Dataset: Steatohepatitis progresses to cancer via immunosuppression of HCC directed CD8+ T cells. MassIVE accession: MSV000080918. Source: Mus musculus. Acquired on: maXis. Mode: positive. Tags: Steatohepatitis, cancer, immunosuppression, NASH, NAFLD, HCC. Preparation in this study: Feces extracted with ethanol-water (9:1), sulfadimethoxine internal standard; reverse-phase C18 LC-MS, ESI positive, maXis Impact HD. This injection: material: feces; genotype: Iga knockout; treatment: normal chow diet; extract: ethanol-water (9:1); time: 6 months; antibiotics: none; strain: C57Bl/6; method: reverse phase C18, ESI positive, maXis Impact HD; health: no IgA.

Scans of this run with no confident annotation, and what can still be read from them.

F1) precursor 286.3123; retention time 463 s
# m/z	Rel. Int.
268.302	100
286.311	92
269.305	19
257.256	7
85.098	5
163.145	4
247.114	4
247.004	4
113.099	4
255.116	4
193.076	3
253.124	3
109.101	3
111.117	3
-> Ion formula C18H40NO+; adduct and structure open. A better scan would help confirm this.

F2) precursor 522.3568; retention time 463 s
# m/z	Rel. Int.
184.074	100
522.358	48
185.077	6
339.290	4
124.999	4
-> Ion formula C26H53NO7P+; adduct and structure open. A better scan would help confirm this.

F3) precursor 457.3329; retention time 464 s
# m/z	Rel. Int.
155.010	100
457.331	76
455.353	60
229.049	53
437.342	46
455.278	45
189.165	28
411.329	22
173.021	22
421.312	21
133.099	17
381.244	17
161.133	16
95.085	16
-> Ion formula probably C29H45O4+. A better scan would help confirm this.

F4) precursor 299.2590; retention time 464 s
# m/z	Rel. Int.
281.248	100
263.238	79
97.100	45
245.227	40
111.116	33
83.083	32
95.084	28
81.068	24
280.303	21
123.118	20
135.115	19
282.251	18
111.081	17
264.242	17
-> Ion formula C18H35O3+; adduct and structure open. A better scan would help confirm this.

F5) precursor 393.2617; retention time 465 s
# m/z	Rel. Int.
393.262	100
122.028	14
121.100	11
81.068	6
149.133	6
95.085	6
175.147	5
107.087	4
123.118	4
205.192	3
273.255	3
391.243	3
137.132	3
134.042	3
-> Low-mass fragments fit 137.132 C10H17+, 95.085 C7H11+. No formula scored well. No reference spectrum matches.

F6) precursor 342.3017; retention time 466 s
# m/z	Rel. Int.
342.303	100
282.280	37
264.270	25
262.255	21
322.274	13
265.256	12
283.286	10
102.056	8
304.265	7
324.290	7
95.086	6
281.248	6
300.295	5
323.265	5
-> Losses from the precursor: H2O to 324.290, C2H4O2 to 282.280. Low-mass fragments fit 95.086 C7H11+. No formula scored well. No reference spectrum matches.

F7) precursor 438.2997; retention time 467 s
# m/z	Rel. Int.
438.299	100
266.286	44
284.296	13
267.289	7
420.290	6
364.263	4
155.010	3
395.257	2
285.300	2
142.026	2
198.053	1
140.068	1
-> Ion formula C21H45NO6P+; adduct and structure open. A better scan would help confirm this.

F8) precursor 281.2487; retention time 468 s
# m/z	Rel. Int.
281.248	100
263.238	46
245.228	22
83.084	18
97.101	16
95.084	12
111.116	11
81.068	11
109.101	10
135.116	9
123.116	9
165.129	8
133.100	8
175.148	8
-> Ion formula C18H33O2+; adduct and structure open. A better scan would help confirm this.

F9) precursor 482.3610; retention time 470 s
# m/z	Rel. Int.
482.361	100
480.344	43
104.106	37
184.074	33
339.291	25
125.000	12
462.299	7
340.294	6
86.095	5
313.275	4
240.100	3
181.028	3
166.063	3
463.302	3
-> Ion formula C24H53NO6P+; adduct and structure open. A better scan would help confirm this.

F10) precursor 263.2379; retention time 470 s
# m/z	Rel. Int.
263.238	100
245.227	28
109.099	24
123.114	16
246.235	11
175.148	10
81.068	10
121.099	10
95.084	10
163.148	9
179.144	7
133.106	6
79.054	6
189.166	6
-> Ion formula C18H31O+; adduct and structure open. A better scan would help confirm this.

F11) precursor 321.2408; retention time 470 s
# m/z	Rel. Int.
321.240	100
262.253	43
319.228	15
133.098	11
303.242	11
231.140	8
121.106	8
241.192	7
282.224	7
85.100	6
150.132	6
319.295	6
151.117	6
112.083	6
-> Ion formula C18H34NaO3+; adduct and structure open. This ion alone may not settle the call.

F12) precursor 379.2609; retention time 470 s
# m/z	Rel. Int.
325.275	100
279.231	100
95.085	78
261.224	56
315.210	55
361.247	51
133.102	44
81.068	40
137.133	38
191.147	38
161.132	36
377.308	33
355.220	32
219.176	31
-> Losses from the precursor: H2O to 361.247. Low-mass fragments fit 161.132 C12H17+, 137.133 C10H17+, 133.102 C10H13+. No formula scored well. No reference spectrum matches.

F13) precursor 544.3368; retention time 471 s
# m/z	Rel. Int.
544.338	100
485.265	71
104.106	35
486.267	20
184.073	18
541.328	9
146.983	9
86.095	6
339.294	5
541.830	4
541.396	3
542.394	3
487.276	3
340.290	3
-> Tentatively the lipid LPC 18:1 (C26H52NO7P, [M+Na]+). A better scan would help confirm this. Confidence 0.58.
Peaks:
- m/z 104.106 C5H14NO+
- m/z 146.983 C4H4O4P+
- m/z 485.265 C23H43NaO7P+
- m/z 544.338 C26H52NNaO7P+ precursor

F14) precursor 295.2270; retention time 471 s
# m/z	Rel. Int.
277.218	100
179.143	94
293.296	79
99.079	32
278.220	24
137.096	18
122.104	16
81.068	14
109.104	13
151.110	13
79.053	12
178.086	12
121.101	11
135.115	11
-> Ion formula C18H31O3+; adduct and structure open. A better scan would help confirm this. Some main peaks are unassigned, so the spectrum may be mixed.

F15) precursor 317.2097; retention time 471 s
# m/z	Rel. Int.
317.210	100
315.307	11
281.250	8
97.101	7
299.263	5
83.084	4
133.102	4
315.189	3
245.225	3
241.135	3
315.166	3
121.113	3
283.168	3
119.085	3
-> Ion formula C18H30NaO3+; adduct and structure open. This ion alone may not settle the call.
